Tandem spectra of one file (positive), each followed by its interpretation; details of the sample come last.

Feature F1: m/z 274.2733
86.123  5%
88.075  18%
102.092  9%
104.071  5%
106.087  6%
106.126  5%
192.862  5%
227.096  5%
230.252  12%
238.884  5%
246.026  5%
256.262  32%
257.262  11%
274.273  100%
Likely formula C16H35NO2 ([M+H]+, ion C16H36NO2+). RT = 334 s

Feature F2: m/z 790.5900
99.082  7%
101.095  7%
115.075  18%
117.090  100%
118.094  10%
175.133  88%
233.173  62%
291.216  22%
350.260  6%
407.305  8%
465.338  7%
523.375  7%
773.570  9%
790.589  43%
Likely CC(O)COC(C)COC(C)COC(C)COC(C)COC(C)COC(C)COC(C)COC(C)COC(C)COC(C)COC(C)COC(C)CO (C39H80O14, [M+NH4]+). Estimated probability 0.71. RT = 386 s.
Candidates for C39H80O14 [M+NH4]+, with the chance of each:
CC(O)COC(C)COC(C)COC(C)COC(C)COC(C)COC(C)COC(C)COC(C)COC(C)COC(C)COC(C)COC(C)CO 71%
none of these 29%
Fragment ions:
790.589 C39H84NO14+ (precursor)
291.216 C15H31O5+
233.173 C12H25O4+
175.133 C9H19O3+
117.090 C6H13O2+
115.075 C6H11O2+
101.095 C6H13O+

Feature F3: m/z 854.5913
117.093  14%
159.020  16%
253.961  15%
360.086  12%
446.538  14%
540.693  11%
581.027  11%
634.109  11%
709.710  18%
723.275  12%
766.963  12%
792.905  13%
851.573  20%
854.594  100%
Tentative composition C45H86NNaO10P+. Another ion of the same compound would help confirm this. RT = 396 s

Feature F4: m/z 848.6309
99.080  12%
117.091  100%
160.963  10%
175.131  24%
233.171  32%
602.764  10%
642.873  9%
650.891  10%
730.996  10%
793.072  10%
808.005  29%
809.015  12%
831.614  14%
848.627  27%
Composition C42H90NO15+; not identified further. This scan alone may not settle the call. RT = 397 s

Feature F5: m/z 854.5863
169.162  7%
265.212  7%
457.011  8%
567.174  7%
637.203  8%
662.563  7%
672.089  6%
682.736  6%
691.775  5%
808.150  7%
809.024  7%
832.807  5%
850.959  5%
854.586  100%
Tentative composition C45H86NNaO10P+. Another ion of the same compound would help confirm this. RT = 397 s

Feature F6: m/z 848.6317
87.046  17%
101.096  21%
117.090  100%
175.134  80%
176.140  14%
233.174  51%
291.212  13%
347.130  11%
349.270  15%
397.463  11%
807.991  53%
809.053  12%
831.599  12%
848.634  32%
Likely CC(O)COC(C)COC(C)COC(C)COC(C)COC(C)COC(C)COC(C)COC(C)COC(C)COC(C)COC(C)COC(C)COC(C)CO (C42H86O15, [M+NH4]+). This scan alone may not settle the call. Estimated probability 0.73. RT = 398 s.
Candidates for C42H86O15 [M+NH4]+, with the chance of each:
CC(O)COC(C)COC(C)COC(C)COC(C)COC(C)COC(C)COC(C)COC(C)COC(C)COC(C)COC(C)COC(C)COC(C)CO 73%
none of these 27%
Fragment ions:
848.634 C42H90NO15+ (precursor)
831.599 C42H87O15+
349.270 C22H37O3+
291.212 C22H27+
233.174 C12H25O4+
175.134 C9H19O3+
117.090 C6H13O2+
101.096 C6H13O+

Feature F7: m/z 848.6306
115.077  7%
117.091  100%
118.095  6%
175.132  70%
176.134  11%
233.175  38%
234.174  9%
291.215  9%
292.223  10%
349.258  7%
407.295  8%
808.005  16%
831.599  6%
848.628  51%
Likely CC(O)COC(C)COC(C)COC(C)COC(C)COC(C)COC(C)COC(C)COC(C)COC(C)COC(C)COC(C)COC(C)COC(C)CO (C42H86O15, [M+NH4]+). Likely class: Organooxygen compounds. Estimated probability 0.71. RT = 403 s.
Candidates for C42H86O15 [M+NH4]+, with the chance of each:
CC(O)COC(C)COC(C)COC(C)COC(C)COC(C)COC(C)COC(C)COC(C)COC(C)COC(C)COC(C)COC(C)COC(C)CO 71%
none of these 29%
Fragment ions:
848.628 C42H90NO15+ (precursor)
831.599 C42H87O15+
407.295 C28H39O2+
349.258 C18H37O6+
291.215 C15H31O5+
233.175 C12H25O4+
175.132 C9H19O3+
117.091 C6H13O2+

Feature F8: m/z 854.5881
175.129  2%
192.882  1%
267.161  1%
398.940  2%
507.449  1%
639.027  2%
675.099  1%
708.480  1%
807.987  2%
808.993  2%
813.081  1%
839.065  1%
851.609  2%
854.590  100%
Tentative composition C45H86NNaO10P+. Another ion of the same compound would help confirm this. RT = 403 s

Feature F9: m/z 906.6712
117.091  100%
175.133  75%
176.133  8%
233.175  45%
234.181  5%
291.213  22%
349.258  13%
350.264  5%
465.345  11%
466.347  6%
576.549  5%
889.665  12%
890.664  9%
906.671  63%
Likely CC(O)COC(C)COC(C)COC(C)COC(C)COC(C)COC(C)COC(C)COC(C)COC(C)COC(C)COC(C)COC(C)COC(C)COC(C)CO (C45H92O16, [M+NH4]+). Likely class: Organooxygen compounds. Estimated probability 0.71. RT = 419 s.
Candidates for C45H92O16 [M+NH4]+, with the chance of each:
CC(O)COC(C)COC(C)COC(C)COC(C)COC(C)COC(C)COC(C)COC(C)COC(C)COC(C)COC(C)COC(C)COC(C)COC(C)CO 71%
none of these 29%
Fragment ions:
906.671 C45H96NO16+ (precursor)
466.347 C34H44N+
349.258 C18H37O6+
233.175 C12H25O4+
175.133 C9H19O3+
117.091 C6H13O2+

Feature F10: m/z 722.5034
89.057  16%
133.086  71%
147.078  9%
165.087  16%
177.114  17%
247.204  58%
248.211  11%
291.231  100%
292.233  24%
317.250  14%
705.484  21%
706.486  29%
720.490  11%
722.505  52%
Tentatively CCCCCCCCCc1ccc(OCCOCCOCCOCCOCCOCCOCCOCCOCCOCCOCCO)cc1 or a related isomer (C37H68O12, [M+NH4]+). Estimated probability 0.51. RT = 435 s.
Candidates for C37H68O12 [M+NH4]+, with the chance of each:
CCCCCCCCCc1ccc(OCCOCCOCCOCCOCCOCCOCCOCCOCCOCCOCCO)cc1 27%
CCCCCCC(C)(C)c1ccc(OCCOCCOCCOCCOCCOCCOCCOCCOCCOCCOCCO)cc1 14%
CCC(C)CCC(CC)c1ccc(OCCOCCOCCOCCOCCOCCOCCOCCOCCOCCOCCO)cc1 3%
none of these 56%
Fragment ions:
722.505 C37H72NO12+ (precursor)
291.231 C19H31O2+
247.204 C17H27O+
133.086 C6H13O3+

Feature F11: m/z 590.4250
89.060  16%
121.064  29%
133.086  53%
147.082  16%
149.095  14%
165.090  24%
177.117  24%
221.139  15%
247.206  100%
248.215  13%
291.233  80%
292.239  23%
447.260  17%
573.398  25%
Tentatively CCCCCCCCCc1ccc(OCCOCCOCCOCCOCCOCCOCCOCCO)cc1 or a related isomer (C31H56O9, [M+NH4]+). Estimated probability 0.52. RT = 439 s.
Candidates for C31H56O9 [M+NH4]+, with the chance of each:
CCCCCCC(C)(C)c1ccc(OCCOCCOCCOCCOCCOCCOCCOCCO)cc1 19%
CCCCCCCCCc1ccc(OCCOCCOCCOCCOCCOCCOCCOCCO)cc1 19%
none of these 62%
Fragment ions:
573.398 C31H57O9+
447.260 C22H39O9+
291.233 C19H31O2+
247.206 C17H27O+
165.090 C10H13O2+
149.095 C10H13O+
121.064 C8H9O+

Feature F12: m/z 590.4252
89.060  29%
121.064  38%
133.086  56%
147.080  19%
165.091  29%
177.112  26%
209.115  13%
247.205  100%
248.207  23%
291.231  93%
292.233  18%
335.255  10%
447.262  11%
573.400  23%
Tentatively CCCCCCCCCc1ccc(OCCOCCOCCOCCOCCOCCOCCOCCO)cc1 or a related isomer (C31H56O9, [M+NH4]+). Likely class: Benzene and substituted derivatives. Estimated probability 0.52. RT = 442 s.
Candidates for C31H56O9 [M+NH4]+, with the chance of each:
CCCCCCC(C)(C)c1ccc(OCCOCCOCCOCCOCCOCCOCCOCCO)cc1 19%
CCCCCCCCCc1ccc(OCCOCCOCCOCCOCCOCCOCCOCCO)cc1 19%
none of these 62%
Fragment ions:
573.400 C31H57O9+
447.262 C22H39O9+
291.231 C19H31O2+
247.205 C17H27O+
209.115 C12H17O3+
165.091 C10H13O2+
147.080 C10H11O+
121.064 C8H9O+

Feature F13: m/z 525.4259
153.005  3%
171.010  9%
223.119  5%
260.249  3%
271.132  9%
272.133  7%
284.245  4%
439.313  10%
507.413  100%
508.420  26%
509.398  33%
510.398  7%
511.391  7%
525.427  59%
Losses from the precursor: H2O to 507.413. Ranked ion formulas (unconfirmed): C30H57N2O5+ (score 0.52, explains 81%). Top candidate: [M+H]+ of C30H56N2O5. If C30H57N2O5+: assigned ions: 509.398 C29H53N2O5+, 507.413 C30H55N2O4+, 439.313 C24H43N2O5+, 271.132 C17H19O3+. RT = 495 s

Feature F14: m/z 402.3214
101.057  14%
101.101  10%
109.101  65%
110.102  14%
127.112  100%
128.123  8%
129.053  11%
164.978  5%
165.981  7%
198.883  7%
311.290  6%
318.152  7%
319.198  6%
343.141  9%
Tentative composition C22H44NO5+. Estimated probability 0.81. RT = 496 s.
Fragment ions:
129.053 C6H9O3+
127.112 C8H15O+
109.101 C8H13+

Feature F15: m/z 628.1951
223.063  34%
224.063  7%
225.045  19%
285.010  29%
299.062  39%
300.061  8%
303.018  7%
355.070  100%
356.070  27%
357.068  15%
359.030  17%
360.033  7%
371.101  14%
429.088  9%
Likely siloxane background ion. Estimated probability 0.95. RT = 572 s

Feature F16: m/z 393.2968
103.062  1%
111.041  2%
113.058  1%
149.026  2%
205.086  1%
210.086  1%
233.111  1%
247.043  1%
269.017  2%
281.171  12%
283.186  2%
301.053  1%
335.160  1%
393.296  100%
Tentatively Di(2-ethylhexyl) adipate, CCCCC(CC)COC(=O)CCCCC(=O)OCC(CC)CCCC or a related isomer (C22H42O4, [M+Na]+). Estimated probability 0.65. RT = 586 s.
Candidates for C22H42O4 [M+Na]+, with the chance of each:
Di(2-ethylhexyl) adipate, CCCCC(CC)COC(=O)CCCCC(=O)OCC(CC)CCCC 43%
Dioctyl adipate, CCCCCCCCOC(=O)CCCCC(=O)OCCCCCCCC 3%
none of these 54%
Fragment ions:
393.296 C22H42NaO4+ (precursor)
283.186 C14H28NaO4+
281.171 C14H26NaO4+
113.058 C4H10NaO2+
111.041 C4H8NaO2+

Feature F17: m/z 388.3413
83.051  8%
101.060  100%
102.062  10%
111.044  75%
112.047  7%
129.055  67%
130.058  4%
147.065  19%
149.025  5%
[M+NH4]+ of C22H42O4; best candidate, uncertain: Di(2-ethylhexyl) adipate, CCCCC(CC)COC(=O)CCCCC(=O)OCC(CC)CCCC. Estimated probability 0.62. RT = 588 s.
Candidates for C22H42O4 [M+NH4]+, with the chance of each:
Di(2-ethylhexyl) adipate, CCCCC(CC)COC(=O)CCCCC(=O)OCC(CC)CCCC 62%
Dioctyl adipate, CCCCCCCCOC(=O)CCCCC(=O)OCCCCCCCC 16%
dioctan-2-yl hexanedioate, CCCCCCC(C)OC(=O)CCCCC(=O)OC(C)CCCCCC 4%
none of these 18%
Fragment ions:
147.065 C6H11O4+
129.055 C6H9O3+
111.044 C6H7O2+
101.060 C5H9O2+

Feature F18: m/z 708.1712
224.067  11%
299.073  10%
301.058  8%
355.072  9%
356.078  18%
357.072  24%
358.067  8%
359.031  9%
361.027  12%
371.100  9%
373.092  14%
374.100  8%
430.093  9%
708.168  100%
Ranked ion formulas (unconfirmed): C29H35NNaO18+ (score 0.08, explains 100%). RT = 605 s

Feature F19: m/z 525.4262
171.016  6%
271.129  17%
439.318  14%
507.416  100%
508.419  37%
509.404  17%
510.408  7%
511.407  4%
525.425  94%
Losses from the precursor: H2O to 507.416. Ranked ion formulas (unconfirmed): C30H57N2O5+ (score 0.69, explains 78%). Top candidate: [M+H]+ of C30H56N2O5. If C30H57N2O5+: main product ions: 507.416 C30H55N2O4+, 439.318 C24H43N2O5+, 271.129 C12H19N2O5+. RT = 621 s

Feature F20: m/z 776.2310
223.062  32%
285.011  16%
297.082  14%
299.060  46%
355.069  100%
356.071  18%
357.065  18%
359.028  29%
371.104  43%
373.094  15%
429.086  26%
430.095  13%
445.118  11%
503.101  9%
Likely siloxane background ion. Estimated probability 0.95. RT = 641 s

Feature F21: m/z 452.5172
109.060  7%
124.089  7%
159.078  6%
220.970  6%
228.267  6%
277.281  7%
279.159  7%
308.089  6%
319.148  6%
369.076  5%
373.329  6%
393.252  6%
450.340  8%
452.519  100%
Tentative composition C31H66N+. This scan alone may not settle the call. RT = 643 s

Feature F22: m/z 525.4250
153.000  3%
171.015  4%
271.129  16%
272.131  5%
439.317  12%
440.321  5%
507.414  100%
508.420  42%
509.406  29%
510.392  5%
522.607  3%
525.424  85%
Losses from the precursor: H2O to 507.414. Ranked ion formulas (unconfirmed): C30H57N2O5+ (score 0.68, explains 74%). Top candidate: [M+H]+ of C30H56N2O5. If C30H57N2O5+: main product ions: 507.414 C30H55N2O4+, 439.317 C24H43N2O5+, 271.129 C12H19N2O5+. RT = 650 s

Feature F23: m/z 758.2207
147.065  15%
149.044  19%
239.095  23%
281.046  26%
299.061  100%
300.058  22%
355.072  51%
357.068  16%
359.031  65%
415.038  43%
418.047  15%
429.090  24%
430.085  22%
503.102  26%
Likely siloxane background ion. Estimated probability 0.95. RT = 665 s

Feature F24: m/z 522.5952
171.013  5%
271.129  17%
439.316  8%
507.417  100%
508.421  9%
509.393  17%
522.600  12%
Tentative composition C36H76N+. This scan alone may not settle the call. Much of the strong signal is not assigned to this ion. RT = 678 s

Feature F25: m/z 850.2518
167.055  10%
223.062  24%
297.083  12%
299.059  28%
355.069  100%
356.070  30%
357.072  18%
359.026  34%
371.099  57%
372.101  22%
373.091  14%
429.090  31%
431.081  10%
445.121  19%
Likely siloxane background ion. Estimated probability 0.95. RT = 685 s

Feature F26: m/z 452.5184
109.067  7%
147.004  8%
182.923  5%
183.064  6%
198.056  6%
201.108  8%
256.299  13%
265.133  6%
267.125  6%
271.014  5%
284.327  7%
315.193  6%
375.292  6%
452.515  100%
Tentative composition C31H66N+. RT = 699 s

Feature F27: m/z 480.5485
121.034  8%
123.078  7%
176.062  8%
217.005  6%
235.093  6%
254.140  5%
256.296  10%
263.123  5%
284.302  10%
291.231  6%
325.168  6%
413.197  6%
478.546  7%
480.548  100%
Tentative composition C33H70N+. This scan alone may not settle the call. RT = 705 s

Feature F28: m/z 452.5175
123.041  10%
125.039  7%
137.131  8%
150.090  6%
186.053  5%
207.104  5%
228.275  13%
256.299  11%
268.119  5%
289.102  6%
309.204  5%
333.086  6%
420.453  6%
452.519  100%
Tentative composition C31H66N+. This scan alone may not settle the call. RT = 708 s

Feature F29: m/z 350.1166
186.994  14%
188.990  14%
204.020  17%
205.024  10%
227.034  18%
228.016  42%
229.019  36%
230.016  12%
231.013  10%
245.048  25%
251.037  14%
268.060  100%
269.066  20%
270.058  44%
Likely metal adduct ion. Estimated probability 0.51. RT = 732 s

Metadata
Organism or sample type: Homo sapiens
MS platform: maXis
Sample metadata: blank injection
Material: sputum
Method: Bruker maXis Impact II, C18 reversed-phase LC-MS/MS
Clinical group: cystic fibrosis
Extract: ethyl acetate and methanol
Data set: Longitudinal CF Sputum Samples
